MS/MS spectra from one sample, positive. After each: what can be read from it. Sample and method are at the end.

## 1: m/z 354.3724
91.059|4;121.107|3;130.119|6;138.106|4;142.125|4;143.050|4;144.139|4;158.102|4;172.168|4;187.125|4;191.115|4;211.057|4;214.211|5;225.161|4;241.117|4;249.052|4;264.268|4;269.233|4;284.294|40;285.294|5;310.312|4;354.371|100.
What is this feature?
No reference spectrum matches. Candidate ion formulas, none certain: C23H48NO+ (28% of fragment height). By mass alone: 144.139 C8H18NO+. tR 13.9 min.

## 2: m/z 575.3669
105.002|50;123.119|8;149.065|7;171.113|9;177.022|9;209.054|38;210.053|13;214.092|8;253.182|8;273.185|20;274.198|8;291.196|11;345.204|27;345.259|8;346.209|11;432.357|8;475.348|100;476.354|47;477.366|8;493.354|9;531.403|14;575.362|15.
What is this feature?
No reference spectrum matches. Formula: undetermined. By mass alone: 171.113 C8H15N2O2+. tR 14.4 min.

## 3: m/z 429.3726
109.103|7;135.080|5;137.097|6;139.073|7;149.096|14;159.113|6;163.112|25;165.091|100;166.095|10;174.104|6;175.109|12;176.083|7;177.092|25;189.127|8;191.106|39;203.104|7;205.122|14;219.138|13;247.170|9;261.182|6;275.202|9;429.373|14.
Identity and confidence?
C29H49O2+; most likely C29H48O2 as [M+H]+. No structure assigned. Class: Prenol lipids. tR 14.3 min.
Peak formulas, by exact mass: 429.373 = C29H49O2+ precursor; 275.202 = C18H27O2+ (C11H22 lost); 247.170 = C16H23O2+ (C13H26 lost); 219.138 = C14H19O2+; 205.122 = C13H17O2+; 189.127 = C13H17O+; 177.092 = C11H13O2+; 165.091 = C10H13O2+; 163.112 = C11H15O+; 149.096 = C10H13O+; 137.097 = C9H13O+; 135.080 = C9H11O+
Chance of each structure for C29H48O2 [M+H]+: C=C(C)CCCC(C)CCCC(C)CCCC1(C)CCc2c(C)c(O)c(C)c(C)c2O1 30%; C=C(C)C(CCC(C)CCCC(C)C)CCC1(C)CCc2c(C)c(O)c(C)c(C)c2O1 3%; other 67%

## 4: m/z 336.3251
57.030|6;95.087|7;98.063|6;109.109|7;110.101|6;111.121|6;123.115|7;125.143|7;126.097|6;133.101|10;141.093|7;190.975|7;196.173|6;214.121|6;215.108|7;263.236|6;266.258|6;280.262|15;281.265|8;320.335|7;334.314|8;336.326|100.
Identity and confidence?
Ion formula probably C22H42NO+. A better scan would help confirm this. tR 13.2 min.

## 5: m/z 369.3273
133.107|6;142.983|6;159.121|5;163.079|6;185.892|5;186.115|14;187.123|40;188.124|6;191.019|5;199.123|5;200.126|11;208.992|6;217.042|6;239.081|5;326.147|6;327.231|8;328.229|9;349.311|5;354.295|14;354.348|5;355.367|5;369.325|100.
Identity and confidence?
Ion formula probably C25H41N2+. A better scan would help confirm this. tR 14.6 min.

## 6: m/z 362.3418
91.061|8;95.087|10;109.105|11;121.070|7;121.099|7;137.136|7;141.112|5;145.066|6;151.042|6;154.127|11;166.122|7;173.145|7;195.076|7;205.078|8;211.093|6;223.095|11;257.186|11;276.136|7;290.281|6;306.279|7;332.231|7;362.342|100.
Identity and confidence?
Ion formula probably C24H44NO+. tR 13.3 min.

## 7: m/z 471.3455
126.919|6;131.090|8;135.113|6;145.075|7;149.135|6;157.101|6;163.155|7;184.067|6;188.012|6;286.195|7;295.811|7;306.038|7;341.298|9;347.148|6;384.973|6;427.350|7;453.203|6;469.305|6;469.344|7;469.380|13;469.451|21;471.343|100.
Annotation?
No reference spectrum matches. Formula: undetermined. By mass alone: 163.155 C6H19N4O+, 157.101 C12H13+, 145.075 C9H9N2+, 135.113 C5H15N2O2+. tR 13.5 min.

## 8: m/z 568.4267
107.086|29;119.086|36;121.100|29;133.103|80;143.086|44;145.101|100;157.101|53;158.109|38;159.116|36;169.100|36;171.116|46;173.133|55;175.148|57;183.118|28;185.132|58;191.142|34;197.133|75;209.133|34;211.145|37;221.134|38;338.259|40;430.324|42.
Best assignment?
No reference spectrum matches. Formula: undetermined. By mass alone: 173.133 C13H17+, 157.101 C12H13+, 145.101 C11H13+, 143.086 C11H11+, 119.086 C9H11+, 107.086 C8H11+. tR 13.4 min.

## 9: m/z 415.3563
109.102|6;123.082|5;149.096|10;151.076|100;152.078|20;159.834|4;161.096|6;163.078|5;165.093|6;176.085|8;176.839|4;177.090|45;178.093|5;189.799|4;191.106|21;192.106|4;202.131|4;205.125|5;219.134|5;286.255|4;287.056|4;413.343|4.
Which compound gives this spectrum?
Ion formula probably C28H47O2+. A better scan would help confirm this. tR 14.0 min.
Peak formulas, by exact mass: 191.106 = C12H15O2+; 161.096 = C11H13O+; 151.076 = C9H11O2+; 149.096 = C10H13O+; 109.102 = C8H13+

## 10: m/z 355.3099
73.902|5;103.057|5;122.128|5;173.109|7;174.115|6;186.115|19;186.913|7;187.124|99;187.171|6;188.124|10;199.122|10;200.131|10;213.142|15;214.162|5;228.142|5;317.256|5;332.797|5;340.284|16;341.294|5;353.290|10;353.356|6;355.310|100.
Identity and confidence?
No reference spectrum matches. Candidate ion formulas, none certain: C24H39N2+ (40% of fragment height). tR 14.3 min.

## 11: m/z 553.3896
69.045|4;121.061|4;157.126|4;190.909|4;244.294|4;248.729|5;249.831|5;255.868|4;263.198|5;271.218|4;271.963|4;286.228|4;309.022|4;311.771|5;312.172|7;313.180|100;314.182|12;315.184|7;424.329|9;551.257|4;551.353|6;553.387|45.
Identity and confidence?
Ion formula probably C35H53O5+. A better scan would help confirm this. tR 14.4 min.
Peak formulas, by exact mass: 553.387 = C35H53O5+ precursor; 313.180 = C20H25O3+
Chance of each structure for C35H52O5 [M+H]+: 8-Hydroxyhyperforin 8,1-hemiacetal, CC(C)=CCCC1(C)C(CC=C(C)C)CC2(CC=C(C)C)C(=O)C3(CC=C(C)C)OC2(O)C1(C(=O)C(C)C)C3=O 10%; other 90%

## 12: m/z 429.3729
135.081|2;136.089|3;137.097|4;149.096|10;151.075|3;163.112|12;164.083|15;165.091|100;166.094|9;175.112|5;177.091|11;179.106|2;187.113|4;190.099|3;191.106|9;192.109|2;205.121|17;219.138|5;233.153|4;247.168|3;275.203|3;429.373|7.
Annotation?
C29H49O2+; most likely C29H48O2 as [M+H]+. No structure assigned. Class: Prenol lipids. tR 15.0 min.
Peak formulas, by exact mass: 429.373 = C29H49O2+ precursor; 233.153 = C15H21O2+ (C14H28 lost); 219.138 = C14H19O2+; 191.106 = C12H15O2+; 177.091 = C11H13O2+; 175.112 = C12H15O+; 165.091 = C10H13O2+; 164.083 = C10H12O2+•; 163.112 = C11H15O+; 149.096 = C10H13O+
Chance of each structure for C29H48O2 [M+H]+: C=C(C)CCCC(C)CCCC(C)CCCC1(C)CCc2c(C)c(O)c(C)c(C)c2O1 30%; C=C(C)C(CCC(C)CCCC(C)C)CCC1(C)CCc2c(C)c(O)c(C)c(C)c2O1 3%; other 67%

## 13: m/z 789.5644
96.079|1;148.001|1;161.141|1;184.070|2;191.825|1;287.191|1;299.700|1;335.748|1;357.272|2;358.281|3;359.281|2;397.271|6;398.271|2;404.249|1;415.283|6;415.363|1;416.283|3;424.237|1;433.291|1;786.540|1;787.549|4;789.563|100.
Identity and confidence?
Tentatively CC(CCC(=O)O)C1CCC2C3C(O)CC4CC(OC(=O)CCC(C)C5CCC6C7CCC8CC(O)CCC8(C)C7CC(O)C56C)CCC4(C)C3CCC12C or a related isomer (C48H78O7, [M+Na]+). tR 13.3 min.

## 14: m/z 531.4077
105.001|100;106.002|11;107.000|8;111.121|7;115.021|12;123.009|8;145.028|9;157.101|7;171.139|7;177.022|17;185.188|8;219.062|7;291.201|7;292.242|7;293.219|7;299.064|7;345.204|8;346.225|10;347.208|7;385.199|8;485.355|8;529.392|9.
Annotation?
C30H59O5S+; most likely C30H58O5S as [M+H]+. No structure assigned. Class: Carboxylic acids and derivatives. tR 14.4 min.
Peak formulas, by exact mass: 291.201 = C15H31O3S+; 177.022 = C6H9O4S+; 157.101 = C12H13+; 115.021 = C5H7OS+; 105.001 = C3H5O2S+
Chance of each structure for C30H58O5S [M+H]+: Didodecyl 3,3'-sulphinylbispropionate, CCCCCCCCCCCCOC(=O)CC[S+]([O-])CCC(=O)OCCCCCCCCCCCC 44%; other 56%

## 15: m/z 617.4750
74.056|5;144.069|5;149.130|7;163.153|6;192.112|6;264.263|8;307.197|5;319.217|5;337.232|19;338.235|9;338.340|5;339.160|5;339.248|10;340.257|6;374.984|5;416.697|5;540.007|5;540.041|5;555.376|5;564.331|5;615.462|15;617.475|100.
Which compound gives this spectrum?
Ion formula probably C36H66NaO6+. A better scan would help confirm this. tR 13.3 min.

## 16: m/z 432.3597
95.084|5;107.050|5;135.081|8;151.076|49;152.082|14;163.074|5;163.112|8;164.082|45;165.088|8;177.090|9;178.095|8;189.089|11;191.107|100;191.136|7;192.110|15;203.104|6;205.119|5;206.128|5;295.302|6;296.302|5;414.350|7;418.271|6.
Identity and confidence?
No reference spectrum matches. Candidate ion formulas, none certain: C26H46N3O2+ (63% of fragment height). Top candidate: [M+H]+ of C26H45N3O2. Under C26H46N3O2+: fragment formulas: 414.350 C26H44N3O+, 206.128 C11H16N3O+, 191.107 C12H15O2+, 164.082 C8H10N3O+, 163.112 C11H15O+, 151.076 C9H11O2+, 135.081 C9H11O+. tR 13.5 min.

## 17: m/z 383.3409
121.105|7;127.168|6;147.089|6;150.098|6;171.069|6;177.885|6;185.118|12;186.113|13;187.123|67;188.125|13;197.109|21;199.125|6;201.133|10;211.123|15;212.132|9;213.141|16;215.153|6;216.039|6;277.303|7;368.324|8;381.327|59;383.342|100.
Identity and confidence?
Ion formula probably C26H43N2+. A better scan would help confirm this. tR 15.0 min.

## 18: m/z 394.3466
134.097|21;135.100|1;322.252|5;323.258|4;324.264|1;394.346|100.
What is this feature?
[M+H]+ of C28H43N, probably DODPA, CC(C)(C)CC(C)(C)c1ccc(Nc2ccc(C(C)(C)CC(C)(C)C)cc2)cc1. Class: Benzene and substituted derivatives. tR 14.1 min.
Peak formulas, by exact mass: 394.346 = C28H44N+ precursor; 322.252 = C23H32N+ from *C(C)(C)c1ccc(Nc2ccc(C(C)(C)CC(C)(C)C)cc2)cc1; 134.097 = C9H12N+
Chance of each structure for C28H43N [M+H]+: DODPA, CC(C)(C)CC(C)(C)c1ccc(Nc2ccc(C(C)(C)CC(C)(C)C)cc2)cc1 71%; CCCCCC(C)(C)c1ccc(Nc2ccc(C(C)(C)CCCCC)cc2)cc1 12%; CCC(C)(C)C(C)(C)c1ccc(Nc2ccc(C(C)(C)C(C)(C)CC)cc2)cc1 4%; other 13%

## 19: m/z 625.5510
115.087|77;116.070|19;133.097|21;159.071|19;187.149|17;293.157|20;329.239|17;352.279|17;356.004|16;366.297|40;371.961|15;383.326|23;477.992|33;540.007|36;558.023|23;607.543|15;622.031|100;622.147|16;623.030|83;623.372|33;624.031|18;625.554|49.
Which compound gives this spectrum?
Ion formula probably C37H73N2O5+. Some main peaks are unassigned, so the spectrum may be mixed. tR 13.4 min.

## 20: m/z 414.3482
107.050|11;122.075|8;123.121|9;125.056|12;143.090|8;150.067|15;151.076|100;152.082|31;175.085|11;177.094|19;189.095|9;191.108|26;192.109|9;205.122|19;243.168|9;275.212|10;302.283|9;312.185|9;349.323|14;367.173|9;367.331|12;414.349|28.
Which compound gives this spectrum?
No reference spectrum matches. Formula: undetermined. By mass alone: 151.076 C9H11O2+. tR 14.2 min.

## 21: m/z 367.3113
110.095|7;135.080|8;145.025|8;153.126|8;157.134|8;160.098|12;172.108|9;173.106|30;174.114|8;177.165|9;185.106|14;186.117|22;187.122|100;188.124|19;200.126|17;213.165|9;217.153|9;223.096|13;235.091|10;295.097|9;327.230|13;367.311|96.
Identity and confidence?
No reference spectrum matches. Formula: undetermined. By mass alone: 160.098 C7H14NO3+, 157.134 C8H17N2O+. tR 14.2 min.

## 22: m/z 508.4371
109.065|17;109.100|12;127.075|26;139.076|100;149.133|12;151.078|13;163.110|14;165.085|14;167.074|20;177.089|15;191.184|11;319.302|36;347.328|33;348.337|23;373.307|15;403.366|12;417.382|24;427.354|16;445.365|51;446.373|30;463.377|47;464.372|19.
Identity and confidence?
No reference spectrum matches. Formula: undetermined. By mass alone: 149.133 C11H17+, 109.065 C7H9O+. tR 13.7 min.

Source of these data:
Sample origin: Homo sapiens
Acquired on: maXis
Study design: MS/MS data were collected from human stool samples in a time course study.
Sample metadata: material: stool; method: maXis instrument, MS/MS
Dataset: Human Stool Study from Human Stool
